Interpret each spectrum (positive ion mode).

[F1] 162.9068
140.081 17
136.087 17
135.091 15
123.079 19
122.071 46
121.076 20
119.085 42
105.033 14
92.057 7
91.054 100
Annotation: No formula scored well. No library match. tR 561 s.

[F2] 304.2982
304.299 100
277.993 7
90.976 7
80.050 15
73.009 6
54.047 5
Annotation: Best ion formula, uncertain: C21H38N+. Estimated probability 0.51. tR 562 s.
Assigned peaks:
304.299 = C21H38N+ (precursor)
80.050 = C5H6N+
Chance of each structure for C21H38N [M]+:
Cetylpyridinium, CCCCCCCCCCCCCCCC[n+]1ccccc1 0.30
something else 0.70

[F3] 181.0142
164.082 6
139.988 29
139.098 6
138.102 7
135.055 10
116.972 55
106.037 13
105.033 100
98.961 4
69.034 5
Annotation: Reads as inorganic or metal-containing ion. Estimated probability 0.80. tR 565 s.

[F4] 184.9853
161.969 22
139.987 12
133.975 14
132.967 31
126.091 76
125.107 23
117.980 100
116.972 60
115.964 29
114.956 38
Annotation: Reads as inorganic or metal-containing ion. Estimated probability 0.80. tR 565 s.

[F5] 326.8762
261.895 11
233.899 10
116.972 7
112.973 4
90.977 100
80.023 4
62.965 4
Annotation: Reads as inorganic or metal-containing ion. Estimated probability 0.80. tR 567 s.

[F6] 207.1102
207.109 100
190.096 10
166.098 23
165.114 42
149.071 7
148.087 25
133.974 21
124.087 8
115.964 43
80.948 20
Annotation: Low-mass fragments fit 148.087 C8H10N3+. No formula scored well. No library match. tR 571 s.

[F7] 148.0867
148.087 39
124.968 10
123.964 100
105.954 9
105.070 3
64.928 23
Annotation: Best ion formula, uncertain: C8H10N3+. May be an in-source fragment. Much of the strong signal is not assigned to this ion. tR 572 s.

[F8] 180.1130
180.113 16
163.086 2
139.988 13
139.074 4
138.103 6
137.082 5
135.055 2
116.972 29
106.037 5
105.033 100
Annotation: Ion C9H14N3O+, likely [M+H]+ of C9H13N3O; structure open. Estimated probability 0.84. tR 575 s.
Assigned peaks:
180.113 = C9H14N3O+ (precursor)
138.103 = C7H12N3+ (C2H2O lost)
105.033 = C7H5O+ (C2H9N3 lost)

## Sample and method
Source: Homo sapiens
Instrument: Q Exactive
Preparation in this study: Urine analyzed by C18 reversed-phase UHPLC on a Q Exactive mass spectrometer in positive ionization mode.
Material: urine
Clinical group: type 1 diabetes
Method: C18 RP-UHPLC positive mode, Q Exactive
Data set: SEED Grants - - Urine
Repository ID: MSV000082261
